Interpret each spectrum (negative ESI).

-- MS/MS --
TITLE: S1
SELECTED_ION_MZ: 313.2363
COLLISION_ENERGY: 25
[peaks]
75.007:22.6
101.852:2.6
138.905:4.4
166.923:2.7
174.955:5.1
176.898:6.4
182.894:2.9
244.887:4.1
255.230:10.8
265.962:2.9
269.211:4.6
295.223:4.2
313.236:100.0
Ion formula probably C18H33O4-. Retention 2.8 min.

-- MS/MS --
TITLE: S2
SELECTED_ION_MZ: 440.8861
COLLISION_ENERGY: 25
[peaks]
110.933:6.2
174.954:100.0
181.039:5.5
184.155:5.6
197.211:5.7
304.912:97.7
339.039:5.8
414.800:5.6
Likely inorganic or metal-containing ion. This scan alone may not settle the call. Retention 2.8 min.

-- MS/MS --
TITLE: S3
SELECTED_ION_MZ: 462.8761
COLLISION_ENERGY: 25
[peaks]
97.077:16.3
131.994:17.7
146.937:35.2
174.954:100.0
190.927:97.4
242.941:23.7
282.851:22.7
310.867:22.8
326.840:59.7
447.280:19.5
Likely inorganic or metal-containing ion. Retention 2.8 min.

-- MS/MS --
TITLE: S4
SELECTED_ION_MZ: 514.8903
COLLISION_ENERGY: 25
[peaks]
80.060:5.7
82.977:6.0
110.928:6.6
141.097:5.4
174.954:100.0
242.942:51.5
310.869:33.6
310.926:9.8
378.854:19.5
Likely inorganic or metal-containing ion. Retention 2.7 min.

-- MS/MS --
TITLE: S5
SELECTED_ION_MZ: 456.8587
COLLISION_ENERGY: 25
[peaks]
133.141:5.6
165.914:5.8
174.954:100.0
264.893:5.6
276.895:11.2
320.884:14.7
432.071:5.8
Likely inorganic or metal-containing ion. Retention 2.7 min.

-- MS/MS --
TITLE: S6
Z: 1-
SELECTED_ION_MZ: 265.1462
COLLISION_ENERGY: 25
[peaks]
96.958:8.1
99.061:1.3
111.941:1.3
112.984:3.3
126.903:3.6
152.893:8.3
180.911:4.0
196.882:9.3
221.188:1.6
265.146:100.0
Likely inorganic or metal-containing ion. Retention 2.7 min.

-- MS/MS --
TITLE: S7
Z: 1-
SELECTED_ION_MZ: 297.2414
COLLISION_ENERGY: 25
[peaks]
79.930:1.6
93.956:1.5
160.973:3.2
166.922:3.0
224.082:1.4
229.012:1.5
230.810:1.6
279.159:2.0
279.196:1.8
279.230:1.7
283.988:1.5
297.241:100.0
Precursor loses H2O to 279.230. Ion formula probably C18H33O3-. Retention 2.8 min.

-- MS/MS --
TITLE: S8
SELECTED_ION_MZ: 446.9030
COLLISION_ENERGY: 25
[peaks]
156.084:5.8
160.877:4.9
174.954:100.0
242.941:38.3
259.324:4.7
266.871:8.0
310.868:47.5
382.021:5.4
Likely inorganic or metal-containing ion. Retention 2.7 min.

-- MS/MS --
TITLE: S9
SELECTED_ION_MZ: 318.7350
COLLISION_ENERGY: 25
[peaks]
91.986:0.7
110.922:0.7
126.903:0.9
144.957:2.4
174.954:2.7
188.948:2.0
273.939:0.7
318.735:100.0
Likely inorganic or metal-containing ion. Retention 2.7 min.

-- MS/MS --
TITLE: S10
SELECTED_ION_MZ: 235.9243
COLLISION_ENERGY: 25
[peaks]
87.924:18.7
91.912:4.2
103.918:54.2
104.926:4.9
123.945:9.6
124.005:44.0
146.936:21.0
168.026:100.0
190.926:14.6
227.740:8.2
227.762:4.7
Likely inorganic or metal-containing ion. This scan alone may not settle the call. Retention 2.7 min.

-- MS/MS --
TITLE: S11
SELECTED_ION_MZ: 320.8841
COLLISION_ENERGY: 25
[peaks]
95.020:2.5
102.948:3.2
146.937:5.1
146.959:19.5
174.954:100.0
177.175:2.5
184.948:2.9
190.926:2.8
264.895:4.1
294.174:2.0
Likely inorganic or metal-containing ion. Retention 2.7 min.

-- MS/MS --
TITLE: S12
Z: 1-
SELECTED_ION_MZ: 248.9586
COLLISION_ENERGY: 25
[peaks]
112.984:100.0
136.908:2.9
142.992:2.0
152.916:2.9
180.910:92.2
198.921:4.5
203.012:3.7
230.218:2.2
Likely inorganic or metal-containing ion. The spectrum may be mixed. Retention 2.8 min.

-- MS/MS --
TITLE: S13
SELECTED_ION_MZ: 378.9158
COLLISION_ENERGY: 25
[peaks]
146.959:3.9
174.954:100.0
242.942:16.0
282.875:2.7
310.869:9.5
Likely inorganic or metal-containing ion. Retention 2.7 min.

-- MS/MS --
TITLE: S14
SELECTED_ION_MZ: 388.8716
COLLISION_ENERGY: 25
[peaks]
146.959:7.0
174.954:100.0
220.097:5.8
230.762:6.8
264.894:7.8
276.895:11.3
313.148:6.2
Likely inorganic or metal-containing ion. Retention 2.8 min.

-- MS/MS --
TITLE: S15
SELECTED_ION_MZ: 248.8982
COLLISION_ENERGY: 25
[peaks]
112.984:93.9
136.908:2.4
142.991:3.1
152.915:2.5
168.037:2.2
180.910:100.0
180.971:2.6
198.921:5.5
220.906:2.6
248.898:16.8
Likely inorganic or metal-containing ion. The spectrum may be mixed. Retention 2.8 min.

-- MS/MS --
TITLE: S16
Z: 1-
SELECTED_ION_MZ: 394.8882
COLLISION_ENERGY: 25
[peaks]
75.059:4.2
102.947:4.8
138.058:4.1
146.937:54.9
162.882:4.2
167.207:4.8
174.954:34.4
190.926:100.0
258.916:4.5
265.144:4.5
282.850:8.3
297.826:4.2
Likely inorganic or metal-containing ion. Retention 2.8 min.

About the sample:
Sample origin: Mus musculus
Acquired on: Thermo Q Exactive Plus Orbitrap
Treatment: high-fat diet
Method: negative mode, reversed phase C18
Material: liver
Time: 16 weeks
Genotype: wild type
Sample: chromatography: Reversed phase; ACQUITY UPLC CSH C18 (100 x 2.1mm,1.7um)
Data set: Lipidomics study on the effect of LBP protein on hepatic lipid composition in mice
